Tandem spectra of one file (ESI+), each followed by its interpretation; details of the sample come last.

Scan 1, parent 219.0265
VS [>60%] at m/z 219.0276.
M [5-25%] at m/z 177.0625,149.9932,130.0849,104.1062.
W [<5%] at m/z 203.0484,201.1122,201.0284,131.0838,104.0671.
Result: Reads as inorganic or metal-containing ion. A better scan would help confirm this. RT = 0.3 min

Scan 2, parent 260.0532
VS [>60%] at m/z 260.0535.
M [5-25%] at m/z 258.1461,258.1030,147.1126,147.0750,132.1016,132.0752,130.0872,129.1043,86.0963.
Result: Tentative composition C6H15NO8P+. A better scan would help confirm this. RT = 0.3 min

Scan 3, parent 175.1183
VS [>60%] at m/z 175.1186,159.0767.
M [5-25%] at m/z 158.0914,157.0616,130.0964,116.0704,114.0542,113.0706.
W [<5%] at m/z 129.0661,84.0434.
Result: Ion formula C6H15N4O2+; adduct and structure open. RT = 0.3 min

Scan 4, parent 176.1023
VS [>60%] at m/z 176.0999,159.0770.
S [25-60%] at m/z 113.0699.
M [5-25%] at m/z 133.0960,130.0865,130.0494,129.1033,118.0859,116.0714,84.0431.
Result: Candidate ion formulas, none certain: C6H14N3O3+ (score 0.77, explains 25%). The first would be C6H13N3O3 as [M+H]+. Under C6H14N3O3+: fragments: 159.0770 C6H11N2O3+, 130.0494 C5H8NO3+, 118.0859 C5H12NO2+, 116.0714 C5H10NO2+, 113.0699 C5H9N2O+. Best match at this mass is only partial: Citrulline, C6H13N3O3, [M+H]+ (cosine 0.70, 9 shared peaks). RT = 0.4 min

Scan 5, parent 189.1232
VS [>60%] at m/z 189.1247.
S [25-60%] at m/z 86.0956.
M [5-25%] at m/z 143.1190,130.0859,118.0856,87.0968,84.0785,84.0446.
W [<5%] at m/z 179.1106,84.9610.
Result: By mass alone: 130.0859 C6H12NO2+, 118.0856 C5H12NO2+, 84.0446 C4H6NO+. Formula: undetermined. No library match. RT = 0.4 min

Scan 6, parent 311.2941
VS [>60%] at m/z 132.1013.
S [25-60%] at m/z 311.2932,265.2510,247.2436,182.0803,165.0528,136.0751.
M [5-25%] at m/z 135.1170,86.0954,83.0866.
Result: Formula: undetermined. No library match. RT = 0.4 min

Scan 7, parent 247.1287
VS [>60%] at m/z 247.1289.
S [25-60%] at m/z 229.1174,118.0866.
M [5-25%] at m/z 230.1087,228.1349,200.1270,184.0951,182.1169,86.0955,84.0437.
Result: Ion formula C10H19N2O5+; adduct and structure open. RT = 0.5 min

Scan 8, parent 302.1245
VS [>60%] at m/z 137.0459 [C5H5N4O+ loss of C9H11NO2].
S [25-60%] at m/z 182.0838 [C12H10N2+•],166.0866 [C9H12NO2+ loss of C5H4N4O],153.0396 [C5H5N4O2+ loss of C9H11NO].
M [5-25%] at m/z 237.0921,229.1213 [C13H15N3O+•],186.1207,143.1195,132.1017,120.0805 [C8H10N+ loss of C6H6N4O3].
Result: Likely formula C14H15N5O3 ([M+H]+, ion C14H16N5O3+). RT = 0.5 min

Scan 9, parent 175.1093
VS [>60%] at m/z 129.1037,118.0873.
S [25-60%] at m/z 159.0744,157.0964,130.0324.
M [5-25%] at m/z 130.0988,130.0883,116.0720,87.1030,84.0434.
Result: Mass differences fit CH3NO to 130.0883, CH2O2 to 129.1037. Formula: undetermined. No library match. RT = 0.5 min

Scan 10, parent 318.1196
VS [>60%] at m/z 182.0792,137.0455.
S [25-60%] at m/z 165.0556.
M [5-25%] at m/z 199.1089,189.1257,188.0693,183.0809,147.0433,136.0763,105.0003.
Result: By mass alone: 137.0455 C5H5N4O+. Formula: undetermined. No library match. RT = 0.5 min

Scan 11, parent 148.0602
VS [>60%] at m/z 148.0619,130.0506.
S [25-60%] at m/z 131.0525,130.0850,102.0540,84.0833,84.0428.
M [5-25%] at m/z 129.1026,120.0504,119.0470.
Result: Mass differences fit H2O to 130.0506, CH2O2 to 102.0540. Formula: undetermined. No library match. RT = 0.5 min

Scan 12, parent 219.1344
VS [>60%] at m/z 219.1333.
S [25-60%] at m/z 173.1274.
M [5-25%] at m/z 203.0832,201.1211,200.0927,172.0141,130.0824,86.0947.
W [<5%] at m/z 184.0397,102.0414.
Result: Ion formula C9H19N2O4+; adduct and structure open. A better scan would help confirm this. RT = 0.6 min

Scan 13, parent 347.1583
VS [>60%] at m/z 166.0869 [C9H12NO2+ loss of C9H11NO3].
S [25-60%] at m/z 182.0827 [C12H10N2+•],165.0518,132.1025 [C6H14NO2+],120.0799 [C8H10N+].
M [5-25%] at m/z 345.1618,295.1588,183.0825,136.0767,129.1017 [C6H13N2O+].
Result: Likely formula C18H22N2O5 ([M+H]+, ion C18H23N2O5+). A better scan would help confirm this. RT = 0.6 min

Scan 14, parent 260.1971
VS [>60%] at m/z 132.1010 [C6H14NO2+ loss of C6H12N2O].
S [25-60%] at m/z 86.0954 [C5H12N+ loss of C7H14N2O3].
M [5-25%] at m/z 260.1999,175.1059,119.0566,102.0591,84.0802 [C5H10N+ loss of C7H16N2O3].
W [<5%] at m/z 241.1876,228.0273,128.0711 [C6H10NO2+ loss of C6H16N2O].
Result: Likely formula C12H25N3O3 ([M+H]+, ion C12H26N3O3+). A better scan would help confirm this. RT = 0.6 min

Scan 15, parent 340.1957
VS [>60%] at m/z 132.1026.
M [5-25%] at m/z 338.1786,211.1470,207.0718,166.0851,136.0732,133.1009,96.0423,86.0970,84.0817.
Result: By mass alone: 133.1009 C10H13+, 86.0970 C5H12N+. Formula: undetermined. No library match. RT = 0.6 min

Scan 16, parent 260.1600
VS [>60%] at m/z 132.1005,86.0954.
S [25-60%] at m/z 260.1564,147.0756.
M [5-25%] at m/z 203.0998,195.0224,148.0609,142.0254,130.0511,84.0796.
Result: Tentative composition C11H22N3O4+. RT = 0.6 min

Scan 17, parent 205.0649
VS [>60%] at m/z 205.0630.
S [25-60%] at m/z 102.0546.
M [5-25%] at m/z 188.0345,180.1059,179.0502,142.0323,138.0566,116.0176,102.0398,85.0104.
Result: Ion formula C7H13N2O3S+; adduct and structure open. A better scan would help confirm this. RT = 0.6 min

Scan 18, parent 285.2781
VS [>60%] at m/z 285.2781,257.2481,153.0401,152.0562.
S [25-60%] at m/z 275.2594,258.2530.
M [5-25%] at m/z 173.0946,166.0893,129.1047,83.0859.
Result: [M+H]+ of C18H36O2; a weak lead is ethyl hexadecanoate, CCCCCCCCCCCCCCCC(=O)OCC or something close to it. Some main peaks are unassigned, so the spectrum may be mixed. RT = 0.7 min

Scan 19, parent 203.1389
VS [>60%] at m/z 203.1381 [C9H19N2O3+ precursor],86.0958 [C5H12N+ loss of C4H7NO3].
S [25-60%] at m/z 132.1027 [C6H14NO2+ loss of C3H5NO].
M [5-25%] at m/z 175.1202,157.1327 [C8H17N2O+ loss of CH2O2],144.0690,138.0529,130.0489 [C5H8NO3+ loss of C4H11N],126.0554 [C6H8NO2+ loss of C3H11NO],84.0801 [C5H10N+ loss of C4H9NO3].
Result: Likely formula C9H18N2O3 ([M+H]+, ion C9H19N2O3+). RT = 0.7 min.
Ranked candidates for C9H18N2O3 [M+H]+: 2-(3-aminopropanoylamino)-3-methylpentanoic acid, CCC(C)C(NC(=O)CCN)C(=O)O 0.15; Ala-Ile, CCC(C)C(NC(=O)C(C)N)C(=O)O 0.11; Ala-Leu, CC(C)CC(NC(=O)C(C)N)C(=O)O 0.04; not listed 0.70

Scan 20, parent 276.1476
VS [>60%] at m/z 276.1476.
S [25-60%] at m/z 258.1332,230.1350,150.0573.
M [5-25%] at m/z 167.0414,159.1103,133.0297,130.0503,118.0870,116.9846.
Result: Formula: undetermined. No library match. RT = 0.8 min

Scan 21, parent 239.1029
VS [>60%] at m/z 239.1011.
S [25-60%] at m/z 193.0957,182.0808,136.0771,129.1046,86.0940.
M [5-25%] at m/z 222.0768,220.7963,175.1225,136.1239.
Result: [M+H]+ of C11H14N2O4; a weak lead is Gly-Tyr, NCC(=O)NC(Cc1ccc(O)cc1)C(=O)O or something close to it. RT = 0.8 min

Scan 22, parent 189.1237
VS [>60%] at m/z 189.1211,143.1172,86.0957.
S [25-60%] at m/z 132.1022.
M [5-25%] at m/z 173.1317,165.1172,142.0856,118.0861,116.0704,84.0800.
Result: Mass differences fit CH2O2 to 143.1172. Candidate ion formulas, none certain: C8H17N2O3+ (score 0.79, explains 55%). The first would be C8H16N2O3 as [M+H]+. Under C8H17N2O3+: fragments: 143.1172 C7H15N2O+, 142.0856 C7H12NO2+, 132.1022 C6H14NO2+, 118.0861 C5H12NO2+, 116.0704 C5H10NO2+, 86.0957 C5H12N+, 84.0800 C5H10N+. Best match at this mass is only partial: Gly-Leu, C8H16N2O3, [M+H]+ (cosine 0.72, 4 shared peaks). RT = 0.8 min

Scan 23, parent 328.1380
VS [>60%] at m/z 310.1271 [C15H20NO6+ loss of H2O].
S [25-60%] at m/z 166.0867 [C9H12NO2+ loss of C6H10O5],120.0802 [C8H10N+].
M [5-25%] at m/z 328.1355 [C15H22NO7+ precursor],311.2954,292.1203,264.1227 [C14H18NO4+ loss of CH2O2 + H2O],263.2406,187.1065,83.0830.
Result: Tentative composition C15H22NO7+. RT = 0.8 min

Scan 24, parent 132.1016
VS [>60%] at m/z 132.1017 [C6H14NO2+ precursor],86.0954 [C5H12N+ loss of CH2O2].
M [5-25%] at m/z 103.0540.
W [<5%] at m/z 115.0372,104.0584,88.0348,87.0996,84.9595,84.0805.
Result: [M+H]+ of C6H13NO2; a weak lead is Leucine, CC(C)CC(N)C(=O)O or something close to it. A better scan would help confirm this. RT = 0.9 min.
Ranked candidates for C6H13NO2 [M+H]+: Leucine, CC(C)CC(N)C(=O)O 0.54; not listed 0.46

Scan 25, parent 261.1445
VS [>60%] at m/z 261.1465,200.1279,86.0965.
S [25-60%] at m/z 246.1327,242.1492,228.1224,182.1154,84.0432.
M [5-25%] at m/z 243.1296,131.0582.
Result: By mass alone: 86.0965 C5H12N+. Formula: undetermined. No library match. RT = 0.9 min

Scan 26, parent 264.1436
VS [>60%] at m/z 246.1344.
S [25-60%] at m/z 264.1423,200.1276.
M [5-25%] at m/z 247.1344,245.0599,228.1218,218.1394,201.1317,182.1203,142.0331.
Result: Ion formula C11H22NO6+; adduct and structure open. A better scan would help confirm this. RT = 0.9 min

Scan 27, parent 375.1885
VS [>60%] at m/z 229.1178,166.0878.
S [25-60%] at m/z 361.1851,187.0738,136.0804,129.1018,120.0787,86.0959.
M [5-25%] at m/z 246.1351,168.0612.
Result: Tentative composition C15H27N4O7+. A better scan would help confirm this. RT = 0.9 min

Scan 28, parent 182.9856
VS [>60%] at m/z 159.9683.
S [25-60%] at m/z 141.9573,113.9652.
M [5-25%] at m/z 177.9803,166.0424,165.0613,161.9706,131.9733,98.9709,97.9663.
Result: Reads as inorganic or metal-containing ion. RT = 0.9 min

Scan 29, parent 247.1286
VS [>60%] at m/z 247.1281 [C10H19N2O5+ precursor].
S [25-60%] at m/z 229.1185 [C10H17N2O4+ loss of H2O],118.0865 [C5H12NO2+ loss of C5H7NO3].
M [5-25%] at m/z 230.1032,228.1186,212.0934,187.1052,184.0969 [C9H14NO3+ loss of CH5NO2],141.1031,86.0951.
Result: Likely formula C10H18N2O5 ([M+H]+, ion C10H19N2O5+). A better scan would help confirm this. RT = 1.0 min.
Ranked candidates for C10H18N2O5 [M+H]+: gamma-glutamylvaline, CC(C)C(NC(=O)CCC(N)C(=O)O)C(=O)O 0.18; 2-amino-5-[[(1S)-1-carboxybutyl]amino]-5-oxopentanoic acid, CCCC(NC(=O)CCC(N)C(=O)O)C(=O)O 0.16; not listed 0.66

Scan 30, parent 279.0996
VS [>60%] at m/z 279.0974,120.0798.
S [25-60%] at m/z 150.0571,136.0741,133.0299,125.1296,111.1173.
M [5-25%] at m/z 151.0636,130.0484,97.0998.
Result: Mass differences fit C5H7NO3 to 150.0571. By mass alone: 111.1173 C8H15+. Formula: undetermined. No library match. RT = 1.0 min

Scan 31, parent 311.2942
VS [>60%] at m/z 311.2929 [C20H39O2+ precursor],265.2514 [C18H33O+ loss of C2H6O].
S [25-60%] at m/z 247.2410 [C18H31+ loss of C2H8O2].
M [5-25%] at m/z 266.2579,263.2339,245.2271 [C18H29+ loss of C2H10O2],121.0996,111.1166 [C8H15+],97.1002 [C7H13+],83.0846 [C6H11+].
Result: Likely formula C20H38O2 ([M+H]+, ion C20H39O2+). A better scan would help confirm this. RT = 1.0 min

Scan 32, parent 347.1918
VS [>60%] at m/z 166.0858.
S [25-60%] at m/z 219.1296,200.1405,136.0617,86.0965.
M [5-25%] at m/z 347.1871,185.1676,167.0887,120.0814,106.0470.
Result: Tentative composition C14H27N4O6+. A better scan would help confirm this. RT = 1.0 min

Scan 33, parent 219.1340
VS [>60%] at m/z 219.1329 [C9H19N2O4+ precursor].
S [25-60%] at m/z 173.1276 [C8H17N2O2+ loss of CH2O2],132.1025 [C6H14NO2+ loss of C3H5NO2].
M [5-25%] at m/z 201.1244,86.0965 [C5H12N+ loss of C4H7NO4].
W [<5%] at m/z 197.1290,174.1321,174.0555,133.1079,128.1046.
Result: Likely formula C9H18N2O4 ([M+H]+, ion C9H19N2O4+). Likely class: Carboxylic acids and derivatives. A better scan would help confirm this. RT = 1.0 min.
Ranked candidates for C9H18N2O4 [M+H]+: Serylleucine, CC(C)CC(NC(=O)C(N)CO)C(=O)O 0.19; CC(C)CC(NC(=O)C(O)CN)C(=O)O 0.10; not listed 0.71

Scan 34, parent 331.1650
VS [>60%] at m/z 166.0853 [C9H12NO2+ loss of C9H11NO2].
S [25-60%] at m/z 120.0808 [C8H10N+].
M [5-25%] at m/z 311.1338,217.0781,167.0910,121.0821.
W [<5%] at m/z 157.1273,149.0590 [C9H9O2+ loss of C9H14N2O2],130.0631,86.0976.
Result: Ion formula C18H23N2O4+; adduct and structure open. A better scan would help confirm this. RT = 1.1 min

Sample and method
Species: Mus musculus
MS platform: maXis
Health: HCC
Strain: C57Bl/6
Method: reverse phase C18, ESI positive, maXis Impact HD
Extract: ethanol-water (9:1)
Treatment: high-fat diet
Time: 11 months
Antibiotics: none
Material: feces
Study: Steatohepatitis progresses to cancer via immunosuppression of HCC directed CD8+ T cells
